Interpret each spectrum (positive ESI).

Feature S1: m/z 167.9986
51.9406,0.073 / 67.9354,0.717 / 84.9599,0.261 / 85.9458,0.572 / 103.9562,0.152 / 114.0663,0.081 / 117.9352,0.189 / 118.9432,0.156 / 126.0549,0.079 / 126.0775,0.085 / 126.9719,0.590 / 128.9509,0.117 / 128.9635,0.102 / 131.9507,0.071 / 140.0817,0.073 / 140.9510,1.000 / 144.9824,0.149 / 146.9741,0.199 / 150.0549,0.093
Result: Likely inorganic or metal-containing ion. Estimated probability 0.80. Eluted at 1497 s.

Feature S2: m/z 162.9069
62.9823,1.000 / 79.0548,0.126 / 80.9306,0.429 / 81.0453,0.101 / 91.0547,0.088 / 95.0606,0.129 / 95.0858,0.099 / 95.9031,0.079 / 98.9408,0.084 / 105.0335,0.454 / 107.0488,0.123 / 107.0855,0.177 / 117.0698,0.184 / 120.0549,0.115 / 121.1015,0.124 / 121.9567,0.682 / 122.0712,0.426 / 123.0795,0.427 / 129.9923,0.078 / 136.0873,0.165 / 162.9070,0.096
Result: Unassigned. Eluted at 1499 s.

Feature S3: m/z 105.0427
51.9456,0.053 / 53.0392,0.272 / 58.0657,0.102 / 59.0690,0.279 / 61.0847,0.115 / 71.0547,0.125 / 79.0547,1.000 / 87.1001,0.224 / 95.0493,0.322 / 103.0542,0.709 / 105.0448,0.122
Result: Losses from the precursor: H2S to 71.0547. Eluted at 1501 s.

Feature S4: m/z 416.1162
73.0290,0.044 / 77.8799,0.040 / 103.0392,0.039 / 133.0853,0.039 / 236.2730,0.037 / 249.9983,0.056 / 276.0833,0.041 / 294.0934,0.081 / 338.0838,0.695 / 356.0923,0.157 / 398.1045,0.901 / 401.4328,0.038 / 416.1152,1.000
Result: Likely formula C15H23NO11 ([M+Na]+, ion C15H23NNaO11+). Eluted at 1503 s.

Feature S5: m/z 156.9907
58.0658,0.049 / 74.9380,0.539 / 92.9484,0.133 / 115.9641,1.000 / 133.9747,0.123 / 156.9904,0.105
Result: Likely inorganic or metal-containing ion. Estimated probability 0.80. Eluted at 1500 s.

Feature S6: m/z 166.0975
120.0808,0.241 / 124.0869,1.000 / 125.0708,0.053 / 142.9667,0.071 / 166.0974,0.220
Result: Likely formula C8H11N3O ([M+H]+, ion C8H12N3O+). Likely class: Organonitrogen compounds. Estimated probability 0.87. Eluted at 1494 s.
Peak formulas, by exact mass: 124.0869 C6H10N3+; 125.0708 C6H9N2O+; 166.0974 precursor

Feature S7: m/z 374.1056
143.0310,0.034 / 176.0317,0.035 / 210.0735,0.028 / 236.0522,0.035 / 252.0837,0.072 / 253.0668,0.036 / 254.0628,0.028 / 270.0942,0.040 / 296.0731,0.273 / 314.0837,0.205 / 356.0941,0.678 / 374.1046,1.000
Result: Likely formula C13H21NO10 ([M+Na]+, ion C13H21NNaO10+). Eluted at 1497 s.

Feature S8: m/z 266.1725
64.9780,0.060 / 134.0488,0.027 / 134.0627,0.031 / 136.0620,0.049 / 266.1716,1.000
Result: The ion is C13H25NNaO3+. Another ion of the same compound would help confirm this. Eluted at 1498 s.

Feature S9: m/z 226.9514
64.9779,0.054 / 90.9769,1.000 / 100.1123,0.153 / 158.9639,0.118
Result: Reads as salt cluster ion (C3H3O6Na4+). Estimated probability 0.97. Eluted at 1494 s.

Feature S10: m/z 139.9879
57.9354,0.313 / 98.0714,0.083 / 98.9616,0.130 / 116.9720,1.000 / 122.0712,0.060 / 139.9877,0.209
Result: Unknown. Eluted at 1501 s.

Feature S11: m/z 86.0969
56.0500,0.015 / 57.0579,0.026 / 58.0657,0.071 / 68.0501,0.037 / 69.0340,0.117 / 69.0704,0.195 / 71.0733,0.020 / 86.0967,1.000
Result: Losses from the precursor: NH3 to 69.0704, C2H4 to 58.0657. Eluted at 1501 s.

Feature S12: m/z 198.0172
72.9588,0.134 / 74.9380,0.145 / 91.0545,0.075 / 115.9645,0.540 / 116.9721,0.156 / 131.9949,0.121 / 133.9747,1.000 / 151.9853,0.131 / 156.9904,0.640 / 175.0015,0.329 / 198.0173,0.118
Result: Likely inorganic or metal-containing ion. Estimated probability 0.80. Eluted at 1494 s.

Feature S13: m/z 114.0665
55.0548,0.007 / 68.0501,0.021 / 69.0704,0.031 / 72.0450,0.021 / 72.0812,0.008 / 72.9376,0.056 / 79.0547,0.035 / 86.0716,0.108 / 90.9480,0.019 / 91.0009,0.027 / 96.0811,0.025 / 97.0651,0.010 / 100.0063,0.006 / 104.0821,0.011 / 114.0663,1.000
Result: Tentatively Creatinine, CN1CC(=O)NC1=N or a related isomer (C4H7N3O, [M+H]+). Eluted at 1500 s.

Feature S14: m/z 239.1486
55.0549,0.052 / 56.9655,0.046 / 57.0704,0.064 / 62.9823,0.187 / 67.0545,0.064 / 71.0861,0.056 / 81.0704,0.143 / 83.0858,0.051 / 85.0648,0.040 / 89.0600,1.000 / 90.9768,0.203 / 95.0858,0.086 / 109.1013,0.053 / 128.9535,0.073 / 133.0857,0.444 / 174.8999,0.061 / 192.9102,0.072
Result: [M+H]+ of C10H22O6; probably pentaethylene glycol, OCCOCCOCCOCCOCCO or a near isomer. Likely class: Organooxygen compounds. Estimated probability 0.80. Eluted at 1493 s.
Structure candidates for C10H22O6 [M+H]+, most likely first: pentaethylene glycol, OCCOCCOCCOCCOCCO 0.43; not listed 0.57
Peak formulas, by exact mass: 55.0549 C4H7+; 57.0704 C4H9+; 67.0545 C5H7+; 71.0861 C5H11+; 81.0704 C6H9+; 83.0858 C6H11+; 85.0648 C5H9O+; 89.0600 C4H9O2+; 95.0858 C7H11+; 109.1013 C8H13+; 133.0857 C6H13O3+

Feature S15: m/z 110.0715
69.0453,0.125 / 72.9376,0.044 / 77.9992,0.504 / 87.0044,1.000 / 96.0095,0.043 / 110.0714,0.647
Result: Likely formula C5H7N3 ([M+H]+, ion C5H8N3+). Some main peaks are unassigned, so the spectrum may be mixed. Eluted at 1493 s.

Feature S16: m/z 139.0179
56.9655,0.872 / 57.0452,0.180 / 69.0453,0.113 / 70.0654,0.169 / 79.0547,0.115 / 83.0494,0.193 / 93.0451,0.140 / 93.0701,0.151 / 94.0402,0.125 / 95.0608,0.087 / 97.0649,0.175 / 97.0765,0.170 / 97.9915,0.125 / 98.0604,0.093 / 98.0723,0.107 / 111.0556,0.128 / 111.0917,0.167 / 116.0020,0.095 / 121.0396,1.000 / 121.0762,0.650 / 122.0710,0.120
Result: Unassigned. Eluted at 1499 s.

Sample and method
MS platform: Q Exactive Plus
Run type: blank
Project: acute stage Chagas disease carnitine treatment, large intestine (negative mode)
